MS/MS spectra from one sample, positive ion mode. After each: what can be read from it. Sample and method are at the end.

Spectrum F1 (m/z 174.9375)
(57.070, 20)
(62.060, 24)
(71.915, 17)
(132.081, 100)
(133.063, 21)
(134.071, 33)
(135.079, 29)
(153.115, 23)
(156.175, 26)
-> No annotation. RT 710 s.

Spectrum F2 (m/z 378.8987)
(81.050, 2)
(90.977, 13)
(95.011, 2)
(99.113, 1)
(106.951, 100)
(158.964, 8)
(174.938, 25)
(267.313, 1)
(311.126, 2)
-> Likely inorganic or metal-containing ion. RT 711 s.

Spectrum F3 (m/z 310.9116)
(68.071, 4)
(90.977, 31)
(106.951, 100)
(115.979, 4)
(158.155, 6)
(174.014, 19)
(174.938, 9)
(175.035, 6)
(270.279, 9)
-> Likely inorganic or metal-containing ion. RT 712 s.

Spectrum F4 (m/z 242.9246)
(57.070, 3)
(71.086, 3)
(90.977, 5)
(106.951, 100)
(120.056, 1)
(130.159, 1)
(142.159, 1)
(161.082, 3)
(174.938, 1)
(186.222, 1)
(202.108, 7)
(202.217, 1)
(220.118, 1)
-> Probably not a sample metabolite as such: salt cluster ion, C3HO4F3Na2K+. A better scan would help confirm this. RT 712 s.

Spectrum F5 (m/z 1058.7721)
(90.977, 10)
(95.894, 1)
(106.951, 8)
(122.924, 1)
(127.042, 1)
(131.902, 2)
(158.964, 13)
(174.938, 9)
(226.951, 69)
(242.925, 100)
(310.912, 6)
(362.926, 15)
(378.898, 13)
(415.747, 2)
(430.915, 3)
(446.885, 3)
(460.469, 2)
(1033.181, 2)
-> Probably not a sample metabolite as such: salt cluster ion, C15H11O26F6Na13K+. RT 712 s.

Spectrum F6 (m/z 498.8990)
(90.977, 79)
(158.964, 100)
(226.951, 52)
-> Probably not a sample metabolite as such: salt cluster ion, C7H3O10F6Na6+. RT 713 s.

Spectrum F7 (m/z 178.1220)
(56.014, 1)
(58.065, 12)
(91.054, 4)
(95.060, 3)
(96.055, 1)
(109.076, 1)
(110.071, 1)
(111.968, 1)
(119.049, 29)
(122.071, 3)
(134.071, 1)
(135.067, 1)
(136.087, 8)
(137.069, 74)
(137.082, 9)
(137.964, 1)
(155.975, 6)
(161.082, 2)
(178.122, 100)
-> Best ion formula, uncertain: C11H16NO+. RT 713 s.

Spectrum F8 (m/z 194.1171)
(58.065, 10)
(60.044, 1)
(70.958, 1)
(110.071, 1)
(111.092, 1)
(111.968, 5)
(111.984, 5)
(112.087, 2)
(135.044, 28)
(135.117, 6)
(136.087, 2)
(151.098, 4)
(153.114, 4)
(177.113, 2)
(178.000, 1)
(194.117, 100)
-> Likely formula C11H15NO2 ([M+H]+, ion C11H16NO2+). A better scan would help confirm this. RT 714 s.
Chance of each structure for C11H15NO2 [M+H]+: 1,3-Benzodioxolylbutanamine, CCC(N)Cc1ccc2c(c1)OCO2: 0.25; 3-[[ethyl(methyl)amino]methyl]benzoic acid, CCN(C)Cc1cccc(C(=O)O)c1: 0.03; not listed: 0.72
Annotated peaks: m/z 58.065 C3H8N+ (C8H8O2 lost); m/z 60.044 C2H6NO+ (C9H10O lost); m/z 135.044 C8H7O2+ (C3H9N lost); m/z 135.117 C10H15+ (CHNO2 lost); m/z 194.117 C11H16NO2+ (precursor)

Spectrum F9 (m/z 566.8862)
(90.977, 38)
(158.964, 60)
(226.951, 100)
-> Likely inorganic or metal-containing ion. RT 714 s.

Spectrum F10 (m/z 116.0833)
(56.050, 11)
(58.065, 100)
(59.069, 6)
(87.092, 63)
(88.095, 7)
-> Small ions: 58.065 C3H8N+, 56.050 C3H6N+. RT 715 s.

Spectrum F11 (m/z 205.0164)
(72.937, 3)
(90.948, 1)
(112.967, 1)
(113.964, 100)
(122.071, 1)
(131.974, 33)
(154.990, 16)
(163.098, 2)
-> Likely inorganic or metal-containing ion. RT 715 s.

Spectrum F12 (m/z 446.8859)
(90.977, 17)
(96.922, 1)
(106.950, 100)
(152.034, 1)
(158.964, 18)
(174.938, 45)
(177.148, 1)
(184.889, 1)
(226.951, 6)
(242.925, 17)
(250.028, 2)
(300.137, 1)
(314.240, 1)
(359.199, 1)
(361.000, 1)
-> Likely inorganic or metal-containing ion. RT 715 s.

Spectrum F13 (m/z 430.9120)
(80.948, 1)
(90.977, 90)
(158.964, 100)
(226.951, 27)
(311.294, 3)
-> Probably not a sample metabolite as such: salt cluster ion, C6H6O12Na7+. RT 715 s.

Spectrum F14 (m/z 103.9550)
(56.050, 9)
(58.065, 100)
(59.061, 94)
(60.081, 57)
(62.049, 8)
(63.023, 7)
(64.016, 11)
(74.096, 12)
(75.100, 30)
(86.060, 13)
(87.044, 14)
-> Not annotated. RT 715 s.

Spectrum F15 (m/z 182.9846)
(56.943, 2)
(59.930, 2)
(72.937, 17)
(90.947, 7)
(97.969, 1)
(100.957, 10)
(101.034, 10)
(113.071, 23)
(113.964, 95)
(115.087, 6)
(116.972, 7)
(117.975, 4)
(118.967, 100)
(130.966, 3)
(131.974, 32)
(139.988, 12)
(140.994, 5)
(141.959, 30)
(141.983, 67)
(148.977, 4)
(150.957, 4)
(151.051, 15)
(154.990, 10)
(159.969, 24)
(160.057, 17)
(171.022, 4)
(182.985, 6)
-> Likely inorganic or metal-containing ion. RT 715 s.

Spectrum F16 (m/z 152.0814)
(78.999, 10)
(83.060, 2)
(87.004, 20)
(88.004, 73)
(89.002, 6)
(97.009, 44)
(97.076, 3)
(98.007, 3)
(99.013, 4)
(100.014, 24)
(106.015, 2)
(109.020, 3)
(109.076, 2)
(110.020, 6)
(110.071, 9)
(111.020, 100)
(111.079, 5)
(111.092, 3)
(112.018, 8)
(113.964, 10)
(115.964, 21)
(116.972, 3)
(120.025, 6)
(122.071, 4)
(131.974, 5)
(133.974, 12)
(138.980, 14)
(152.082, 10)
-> Composition C7H10N3O+; not identified further. A better scan would help confirm this. Some main peaks are unassigned, so the spectrum may be mixed. RT 716 s.

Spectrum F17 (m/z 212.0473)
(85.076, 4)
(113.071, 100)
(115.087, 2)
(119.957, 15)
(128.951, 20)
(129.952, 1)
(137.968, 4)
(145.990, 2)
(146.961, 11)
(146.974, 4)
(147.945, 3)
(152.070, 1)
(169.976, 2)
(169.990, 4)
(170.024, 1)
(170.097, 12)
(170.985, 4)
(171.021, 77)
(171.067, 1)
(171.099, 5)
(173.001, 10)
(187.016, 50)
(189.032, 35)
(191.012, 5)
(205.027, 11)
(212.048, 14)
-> Probably not a sample metabolite as such: iron adduct ion, FeC7H14N3O+. RT 717 s.

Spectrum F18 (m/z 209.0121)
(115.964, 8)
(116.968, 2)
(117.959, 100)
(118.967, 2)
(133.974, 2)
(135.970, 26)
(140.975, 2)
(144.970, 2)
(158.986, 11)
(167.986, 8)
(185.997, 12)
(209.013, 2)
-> Likely inorganic or metal-containing ion. RT 718 s.

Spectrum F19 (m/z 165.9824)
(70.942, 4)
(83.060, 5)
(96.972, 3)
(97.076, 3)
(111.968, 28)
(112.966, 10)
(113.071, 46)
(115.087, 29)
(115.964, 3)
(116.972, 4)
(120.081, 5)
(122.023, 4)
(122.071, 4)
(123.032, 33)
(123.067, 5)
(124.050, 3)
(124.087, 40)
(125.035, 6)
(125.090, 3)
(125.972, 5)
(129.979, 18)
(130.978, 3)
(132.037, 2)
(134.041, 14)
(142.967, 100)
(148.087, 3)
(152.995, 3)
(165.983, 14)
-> Likely inorganic or metal-containing ion. A better scan would help confirm this. RT 718 s.

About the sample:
Sample origin: Elephas maximus
Instrument: Q Exactive
Method: LC-MS/MS, Q Exactive, DDA
Material: feces
Extract: 50% methanol
Data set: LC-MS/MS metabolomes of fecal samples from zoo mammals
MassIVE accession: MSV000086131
